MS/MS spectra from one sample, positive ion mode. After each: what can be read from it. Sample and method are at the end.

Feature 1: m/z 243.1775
Dominant, over 33%	243.1778 [precursor]
Intermediate, 8 to 33%	69.0702 [C5H9+] 77.0058 [C2H5OS+] 81.0700 [C6H9+] 95.0856 [C7H11+] 97.1012 [C7H13+] 228.0935
Minor, up to 8%	55.0547 [C4H7+] 57.0704 [C4H9+] 62.9903 [CH3OS+] 67.0546 [C5H7+] 71.0859 [C5H11+] 83.0857 [C6H11+] 87.0265 [C4H7S+] 91.0214 [C3H7OS+] 93.0701 [C7H9+] 102.0915 105.0370 [C4H9OS+] 109.1013 [C8H13+] 111.1169 [C8H15+] 123.1169 [C9H15+] 137.1326 [C10H17+] 147.0842 [C7H15OS+ (C7H12 lost)] 148.0757 161.0998 [C8H17OS+ (C6H10 lost)] 162.0914 174.0919 176.1073 188.1080 193.1956 [C14H25+ (H2OS lost)] 200.1062 201.1151 202.1227 215.1311 226.1593 229.0971
Best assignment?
Ion C14H27OS+, likely [M+H]+ of C14H26OS; structure open. A better scan would help confirm this. Retention 4.2 min.

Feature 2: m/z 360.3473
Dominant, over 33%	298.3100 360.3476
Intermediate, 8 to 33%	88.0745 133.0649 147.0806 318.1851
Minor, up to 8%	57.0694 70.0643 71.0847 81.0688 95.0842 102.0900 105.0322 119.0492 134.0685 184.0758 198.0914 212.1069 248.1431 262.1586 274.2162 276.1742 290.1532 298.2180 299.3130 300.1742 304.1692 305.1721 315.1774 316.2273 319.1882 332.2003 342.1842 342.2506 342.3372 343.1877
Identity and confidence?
Ion formula probably C21H46NO3+. Retention 4.2 min.

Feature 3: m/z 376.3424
Dominant, over 33%	376.3418 [precursor]
Intermediate, 8 to 33%	81.0701 [C6H9+] 88.0758 [C4H10NO+] 95.0856 [C7H11+] 101.0711 109.1013 [C8H13+] 123.1169 [C9H15+] 284.2945 [C18H38NO+ (C3H8O3 lost)] 312.2320 328.3218 [C20H42NO2+ (CH4O2 lost)] 358.2166
Minor, up to 8%	58.0657 [C3H8N+] 59.0609 67.0545 [C5H7+] 86.0602 [C4H8NO+] 104.0706 [C4H10NO2+] 119.0491 133.0647 137.1327 [C10H17+] 147.0809 151.1482 [C11H19+] 161.0962 165.1640 [C12H21+] 166.1075 [C6H16NO4+] 226.1232 236.1071 238.1225 252.1377 266.1527 313.2353 318.1860 336.1940 340.2281 341.2299 348.2319 358.1779
Identity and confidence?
Ion formula probably C21H46NO4+. Retention 4.2 min.

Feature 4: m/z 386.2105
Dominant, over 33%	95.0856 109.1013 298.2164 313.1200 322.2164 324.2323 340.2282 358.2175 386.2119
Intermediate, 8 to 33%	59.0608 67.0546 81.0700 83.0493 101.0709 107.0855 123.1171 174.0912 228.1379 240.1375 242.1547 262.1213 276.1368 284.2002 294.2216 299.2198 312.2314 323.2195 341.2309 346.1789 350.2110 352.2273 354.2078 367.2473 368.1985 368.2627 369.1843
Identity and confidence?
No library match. Formula: undetermined. Mass differences fit NH3 to 369.1843. Low-mass fragments fit 123.1171 C9H15+, 109.1013 C8H13+, 107.0855 C8H11+, 101.0709 C4H9N2O+, 95.0856 C7H11+, 83.0493 C5H7O+, 81.0700 C6H9+, 67.0546 C5H7+, 59.0608 C2H7N2+. Retention 4.2 min.

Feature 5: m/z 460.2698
Dominant, over 33%	119.0857 [C9H11+]
Intermediate, 8 to 33%	101.0710 135.0805 [C9H11O+]
Minor, up to 8%	59.0608 60.0449 69.0338 [C4H5O+] 83.0493 107.0856 [C8H11+] 111.0442 120.0891 129.0546 133.0649 147.0654 281.1381 415.2126
Best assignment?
Ion C26H38NO6+, likely [M+NH4]+ of C26H34O6; structure open. A better scan would help confirm this. Retention 4.2 min.

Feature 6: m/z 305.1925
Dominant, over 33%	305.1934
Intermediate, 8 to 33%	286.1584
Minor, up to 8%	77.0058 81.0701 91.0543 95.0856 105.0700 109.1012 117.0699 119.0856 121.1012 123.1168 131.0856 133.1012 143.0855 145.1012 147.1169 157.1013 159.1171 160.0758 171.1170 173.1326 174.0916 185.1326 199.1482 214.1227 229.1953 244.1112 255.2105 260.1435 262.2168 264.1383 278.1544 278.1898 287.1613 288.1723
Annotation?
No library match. Formula: undetermined. Low-mass fragments fit 173.1326 C13H17+, 171.1170 C13H15+, 159.1171 C12H15+, 157.1013 C12H13+, 147.1169 C11H15+, 145.1012 C11H13+, 143.0855 C11H11+, 133.1012 C10H13+, 131.0856 C10H11+, 123.1168 C9H15+, 121.1012 C9H13+, 119.0856 C9H11+, 117.0699 C9H9+, 109.1012 C8H13+, 105.0700 C8H9+, 95.0856 C7H11+, 91.0543 C7H7+, 81.0701 C6H9+. Retention 4.2 min.

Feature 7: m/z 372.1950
Dominant, over 33%	372.1944 [precursor]
Intermediate, 8 to 33%	95.0856 [C7H11+] 119.0492 [C8H7O+] 330.1846 354.1860 354.2428
Minor, up to 8%	59.0608 81.0699 [C6H9+] 101.0709 105.0335 [C7H5O+] 109.1013 [C8H13+] 123.1169 [C9H15+] 133.0648 [C9H9O+] 202.1231 [C13H16NO+] 214.1226 [C14H16NO+] 228.1390 [C15H18NO+] 242.1539 [C16H20NO+] 248.1065 [C17H14NO+] 256.1692 [C17H22NO+] 267.2675 270.1850 [C18H24NO+] 284.2005 [C19H26NO+ (C4HNaO lost)] 286.2164 310.2154 312.2301 315.2147 316.1694 [C22H22NO+ (CH5NaO lost)] 316.2272 326.2103 326.2474 327.1777 328.2275 330.2395 331.1869 336.2314 344.2015
What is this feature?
Ion formula probably C23H27NNaO2+. This ion alone may not settle the call. Retention 4.2 min.

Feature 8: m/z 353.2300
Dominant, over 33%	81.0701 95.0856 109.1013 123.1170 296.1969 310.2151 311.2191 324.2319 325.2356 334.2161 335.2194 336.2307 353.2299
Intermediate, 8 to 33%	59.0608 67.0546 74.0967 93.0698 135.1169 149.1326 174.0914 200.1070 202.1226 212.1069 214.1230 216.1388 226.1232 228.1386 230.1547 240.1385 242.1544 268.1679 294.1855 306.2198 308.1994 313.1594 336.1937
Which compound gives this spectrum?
Ion formula probably C18H34NaO5+. Retention 4.2 min.

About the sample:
Source given for the study: environmental samples
Mass spectrometer: Q Exactive
Preparation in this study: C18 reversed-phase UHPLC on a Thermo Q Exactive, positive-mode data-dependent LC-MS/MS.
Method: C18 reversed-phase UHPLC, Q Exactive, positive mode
Study: EMP 500 Metabolomics
